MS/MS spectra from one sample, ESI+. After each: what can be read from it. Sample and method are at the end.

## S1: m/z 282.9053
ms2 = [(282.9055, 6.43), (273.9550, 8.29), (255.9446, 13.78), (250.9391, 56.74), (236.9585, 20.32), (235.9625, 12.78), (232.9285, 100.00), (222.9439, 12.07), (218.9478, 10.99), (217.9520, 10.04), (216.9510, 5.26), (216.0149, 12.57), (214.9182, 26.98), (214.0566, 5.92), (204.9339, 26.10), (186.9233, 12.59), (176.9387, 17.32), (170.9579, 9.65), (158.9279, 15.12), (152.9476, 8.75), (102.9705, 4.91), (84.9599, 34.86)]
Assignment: Reads as inorganic or metal-containing ion. (p = 0.80). Elutes at 35 s.

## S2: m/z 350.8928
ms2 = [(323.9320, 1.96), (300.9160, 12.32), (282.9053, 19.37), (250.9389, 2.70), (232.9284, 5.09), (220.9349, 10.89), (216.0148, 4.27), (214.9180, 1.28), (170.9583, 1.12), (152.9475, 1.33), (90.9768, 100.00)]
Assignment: Reads as inorganic or metal-containing ion. (p = 0.80). Elutes at 35 s.

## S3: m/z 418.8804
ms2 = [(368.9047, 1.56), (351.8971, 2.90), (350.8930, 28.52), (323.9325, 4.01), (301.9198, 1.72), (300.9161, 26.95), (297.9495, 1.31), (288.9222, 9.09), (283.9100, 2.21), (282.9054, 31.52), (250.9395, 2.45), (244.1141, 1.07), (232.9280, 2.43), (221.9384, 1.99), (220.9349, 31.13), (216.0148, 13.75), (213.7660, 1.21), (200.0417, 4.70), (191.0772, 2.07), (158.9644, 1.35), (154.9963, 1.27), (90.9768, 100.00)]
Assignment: Reads as inorganic or metal-containing ion. (p = 0.80). Elutes at 35 s.

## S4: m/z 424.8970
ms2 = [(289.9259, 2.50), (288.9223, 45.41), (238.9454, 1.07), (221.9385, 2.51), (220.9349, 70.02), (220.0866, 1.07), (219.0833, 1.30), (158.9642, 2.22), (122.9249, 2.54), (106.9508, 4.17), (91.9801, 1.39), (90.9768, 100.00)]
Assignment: Reads as inorganic or metal-containing ion. A better scan would help confirm this. (p = 0.78). Elutes at 36 s.

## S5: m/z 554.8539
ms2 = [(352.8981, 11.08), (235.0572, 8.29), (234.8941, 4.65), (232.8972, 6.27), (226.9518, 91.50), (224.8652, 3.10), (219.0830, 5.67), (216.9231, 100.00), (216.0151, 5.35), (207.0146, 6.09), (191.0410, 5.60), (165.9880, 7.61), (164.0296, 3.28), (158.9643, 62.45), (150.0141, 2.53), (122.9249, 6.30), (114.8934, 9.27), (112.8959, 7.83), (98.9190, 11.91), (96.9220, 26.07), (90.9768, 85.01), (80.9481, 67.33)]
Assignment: Reads as inorganic or metal-containing ion. (p = 0.80). Elutes at 37 s.

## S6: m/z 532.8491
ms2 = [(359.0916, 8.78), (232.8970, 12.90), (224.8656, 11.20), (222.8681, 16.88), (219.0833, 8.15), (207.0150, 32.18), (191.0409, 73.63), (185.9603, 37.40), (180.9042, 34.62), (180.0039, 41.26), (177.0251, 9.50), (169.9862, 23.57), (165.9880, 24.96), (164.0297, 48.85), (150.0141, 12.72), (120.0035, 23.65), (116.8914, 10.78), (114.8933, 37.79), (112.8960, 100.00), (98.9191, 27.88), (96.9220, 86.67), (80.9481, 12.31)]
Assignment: Reads as inorganic or metal-containing ion. (p = 0.65). Elutes at 37 s.

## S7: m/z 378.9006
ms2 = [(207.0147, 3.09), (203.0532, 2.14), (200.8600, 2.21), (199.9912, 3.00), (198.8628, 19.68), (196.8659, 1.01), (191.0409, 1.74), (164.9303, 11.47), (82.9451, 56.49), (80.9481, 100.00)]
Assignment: Reads as inorganic or metal-containing ion. (p = 0.80). Elutes at 37 s.

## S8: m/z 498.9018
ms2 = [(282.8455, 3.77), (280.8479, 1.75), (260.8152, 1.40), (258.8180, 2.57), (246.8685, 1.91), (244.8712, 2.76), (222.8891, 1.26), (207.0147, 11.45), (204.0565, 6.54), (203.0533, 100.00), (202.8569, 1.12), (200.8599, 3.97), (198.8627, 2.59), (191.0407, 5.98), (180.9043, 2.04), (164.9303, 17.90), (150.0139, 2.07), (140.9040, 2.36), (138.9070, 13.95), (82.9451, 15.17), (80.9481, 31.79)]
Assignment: Reads as inorganic or metal-containing ion. (p = 0.80). Elutes at 37 s.

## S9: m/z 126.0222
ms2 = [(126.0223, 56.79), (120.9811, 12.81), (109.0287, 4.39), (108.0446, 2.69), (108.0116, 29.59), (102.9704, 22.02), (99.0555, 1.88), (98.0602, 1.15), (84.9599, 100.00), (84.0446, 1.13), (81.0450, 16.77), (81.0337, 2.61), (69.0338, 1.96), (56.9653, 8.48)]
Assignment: Mass differences fit H2O to 108.0116. The ion is C2H8NO3S+. Much of the strong signal is not assigned to this ion. Elutes at 40 s.

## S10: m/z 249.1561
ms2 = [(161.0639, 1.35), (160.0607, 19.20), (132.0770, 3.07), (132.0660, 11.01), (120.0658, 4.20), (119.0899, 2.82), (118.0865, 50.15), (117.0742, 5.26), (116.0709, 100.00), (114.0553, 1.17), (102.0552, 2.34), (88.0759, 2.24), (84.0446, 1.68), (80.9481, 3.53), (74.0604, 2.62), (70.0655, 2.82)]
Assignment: Candidate ion formulas, none certain: C9H21N4O4+ 0.75. The first would be C9H20N4O4 as [M+H]+. Assuming C9H21N4O4+: fragments: 160.0607 C6H10NO4+, 132.0660 C5H10NO3+, 120.0658 C4H10NO3+, 118.0865 C5H12NO2+, 116.0709 C5H10NO2+. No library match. Elutes at 40 s.

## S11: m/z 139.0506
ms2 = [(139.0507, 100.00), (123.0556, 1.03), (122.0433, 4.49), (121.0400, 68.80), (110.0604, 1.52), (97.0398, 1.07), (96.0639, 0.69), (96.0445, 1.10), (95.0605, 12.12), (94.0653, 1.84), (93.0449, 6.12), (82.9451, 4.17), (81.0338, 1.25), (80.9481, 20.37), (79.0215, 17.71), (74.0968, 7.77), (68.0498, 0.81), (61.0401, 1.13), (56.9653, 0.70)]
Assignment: Mass differences fit H2O to 121.0400, CO2 to 95.0605. Peaks explained: 121.0400 C6H5N2O+, 95.0605 C5H7N2+, 93.0449 C5H5N2+. Likely Urocanic acid, O=C(O)C=Cc1cnc[nH]1 (C6H6N2O2, [M+H]+). (p = 0.84). Elutes at 43 s.
Structure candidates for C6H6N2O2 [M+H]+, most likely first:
  84% Urocanic acid, O=C(O)C=Cc1cnc[nH]1
  16% none of these

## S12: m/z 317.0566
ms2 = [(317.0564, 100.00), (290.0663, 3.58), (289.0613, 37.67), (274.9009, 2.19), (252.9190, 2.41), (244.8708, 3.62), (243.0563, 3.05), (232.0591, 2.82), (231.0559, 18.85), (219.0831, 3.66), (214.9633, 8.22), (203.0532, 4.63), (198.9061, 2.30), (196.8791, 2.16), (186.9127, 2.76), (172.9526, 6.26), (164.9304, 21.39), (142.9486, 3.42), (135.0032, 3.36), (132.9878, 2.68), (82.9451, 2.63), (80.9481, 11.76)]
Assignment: Mass differences fit CO to 289.0613, C3H2O3 to 231.0559. Formula: undetermined. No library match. Elutes at 45 s.

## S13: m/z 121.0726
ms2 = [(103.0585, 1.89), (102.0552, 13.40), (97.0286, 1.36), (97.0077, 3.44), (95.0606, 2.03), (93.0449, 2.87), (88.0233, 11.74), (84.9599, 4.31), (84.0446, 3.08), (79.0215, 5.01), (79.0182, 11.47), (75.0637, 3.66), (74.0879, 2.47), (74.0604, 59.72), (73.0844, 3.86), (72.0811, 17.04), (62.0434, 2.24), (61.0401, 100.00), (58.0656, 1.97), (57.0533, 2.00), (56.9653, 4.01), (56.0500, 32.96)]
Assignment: Tentative composition C2H9N4O2+. A better scan would help confirm this. Much of the strong signal is not assigned to this ion. Elutes at 45 s.

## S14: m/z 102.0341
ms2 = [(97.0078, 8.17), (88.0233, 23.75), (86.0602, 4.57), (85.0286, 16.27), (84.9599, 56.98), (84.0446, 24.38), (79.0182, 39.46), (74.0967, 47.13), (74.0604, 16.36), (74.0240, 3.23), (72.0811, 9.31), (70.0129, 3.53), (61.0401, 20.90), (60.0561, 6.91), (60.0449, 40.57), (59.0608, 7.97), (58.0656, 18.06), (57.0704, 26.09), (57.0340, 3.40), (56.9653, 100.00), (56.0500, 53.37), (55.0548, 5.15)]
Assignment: Formula: undetermined. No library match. Elutes at 46 s.

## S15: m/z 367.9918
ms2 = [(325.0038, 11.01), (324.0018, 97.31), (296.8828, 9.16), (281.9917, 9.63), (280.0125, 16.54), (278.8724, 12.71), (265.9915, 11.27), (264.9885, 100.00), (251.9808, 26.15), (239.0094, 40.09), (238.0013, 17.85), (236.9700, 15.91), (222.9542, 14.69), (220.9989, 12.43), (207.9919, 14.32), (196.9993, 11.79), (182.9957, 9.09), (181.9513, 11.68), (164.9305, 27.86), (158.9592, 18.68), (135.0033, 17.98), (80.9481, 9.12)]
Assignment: Reads as iron adduct ion (FeC9H14NO11+). (p = 0.81). Elutes at 46 s.

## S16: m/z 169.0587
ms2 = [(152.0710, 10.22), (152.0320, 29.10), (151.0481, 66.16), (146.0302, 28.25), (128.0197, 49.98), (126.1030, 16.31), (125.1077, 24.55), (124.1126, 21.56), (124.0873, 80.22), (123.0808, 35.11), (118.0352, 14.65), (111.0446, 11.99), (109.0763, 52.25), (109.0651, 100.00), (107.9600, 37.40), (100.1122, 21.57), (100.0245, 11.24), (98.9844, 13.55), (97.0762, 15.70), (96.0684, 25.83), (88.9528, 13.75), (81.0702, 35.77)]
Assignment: Mass differences fit NH3 to 152.0320, H2O to 151.0481. Main product ions: 152.0320 C5H7NNaO3+, 151.0481 C5H8N2NaO2+. Tentative composition C5H10N2NaO3+. Much of the strong signal is not assigned to this ion. Elutes at 46 s.

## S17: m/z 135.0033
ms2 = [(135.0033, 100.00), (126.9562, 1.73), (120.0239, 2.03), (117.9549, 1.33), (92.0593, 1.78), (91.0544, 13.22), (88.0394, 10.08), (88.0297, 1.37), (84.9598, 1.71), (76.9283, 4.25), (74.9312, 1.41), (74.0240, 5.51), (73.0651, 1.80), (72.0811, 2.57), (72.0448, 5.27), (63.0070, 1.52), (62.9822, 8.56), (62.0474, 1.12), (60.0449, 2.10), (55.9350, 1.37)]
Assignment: Formula: undetermined. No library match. Elutes at 47 s.

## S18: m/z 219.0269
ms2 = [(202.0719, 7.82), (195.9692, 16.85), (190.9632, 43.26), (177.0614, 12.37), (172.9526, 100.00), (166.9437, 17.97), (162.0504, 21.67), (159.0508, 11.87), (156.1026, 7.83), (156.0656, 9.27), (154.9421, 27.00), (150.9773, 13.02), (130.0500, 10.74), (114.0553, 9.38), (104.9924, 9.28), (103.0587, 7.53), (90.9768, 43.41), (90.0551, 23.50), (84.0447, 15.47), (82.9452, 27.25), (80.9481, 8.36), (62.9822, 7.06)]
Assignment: Reads as inorganic or metal-containing ion. (p = 0.80). Elutes at 47 s.

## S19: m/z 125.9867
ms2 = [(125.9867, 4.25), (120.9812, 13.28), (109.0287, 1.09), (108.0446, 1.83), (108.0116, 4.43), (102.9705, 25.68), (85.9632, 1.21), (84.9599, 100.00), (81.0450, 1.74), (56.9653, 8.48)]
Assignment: Reads as calcium adduct ion (CaC3H4NO2+). (p = 0.65). Elutes at 48 s.

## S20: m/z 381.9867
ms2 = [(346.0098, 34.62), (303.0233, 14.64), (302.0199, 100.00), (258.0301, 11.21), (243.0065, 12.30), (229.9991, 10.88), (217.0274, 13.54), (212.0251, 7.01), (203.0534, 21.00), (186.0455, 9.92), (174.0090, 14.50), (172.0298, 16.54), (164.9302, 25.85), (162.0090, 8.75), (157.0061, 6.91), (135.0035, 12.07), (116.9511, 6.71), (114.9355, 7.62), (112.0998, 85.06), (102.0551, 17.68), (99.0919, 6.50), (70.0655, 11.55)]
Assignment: Reads as iron adduct ion (FeC13H12NO9+). (p = 0.62). Elutes at 48 s.

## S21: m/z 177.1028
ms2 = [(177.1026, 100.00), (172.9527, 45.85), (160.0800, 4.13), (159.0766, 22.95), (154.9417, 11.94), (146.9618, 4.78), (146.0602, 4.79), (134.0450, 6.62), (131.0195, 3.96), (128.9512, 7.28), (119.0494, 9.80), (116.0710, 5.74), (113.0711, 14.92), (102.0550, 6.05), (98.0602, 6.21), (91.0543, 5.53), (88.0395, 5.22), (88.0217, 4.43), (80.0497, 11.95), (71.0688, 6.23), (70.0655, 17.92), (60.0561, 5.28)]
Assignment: Mass differences fit CH5N to 146.0602. Peaks explained: 113.0711 C5H9N2O+, 80.0497 C5H6N+, 70.0655 C4H8N+. Tentative composition C10H13N2O+. Elutes at 48 s.

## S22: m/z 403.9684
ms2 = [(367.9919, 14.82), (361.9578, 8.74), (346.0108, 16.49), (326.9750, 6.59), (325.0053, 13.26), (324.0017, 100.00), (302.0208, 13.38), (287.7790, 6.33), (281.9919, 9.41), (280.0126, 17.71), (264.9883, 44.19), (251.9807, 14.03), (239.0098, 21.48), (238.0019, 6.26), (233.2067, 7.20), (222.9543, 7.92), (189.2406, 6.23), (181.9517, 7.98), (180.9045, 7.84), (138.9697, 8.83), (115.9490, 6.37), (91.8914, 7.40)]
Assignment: Mass differences fit HCl to 367.9919, HPO3 to 324.0017. Formula: undetermined. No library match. Elutes at 48 s.

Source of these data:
Organism or sample type: Rattus norvegicus
MS platform: Q Exactive
Sex: male
Title: Nicotine Feeding Response Metabolomics
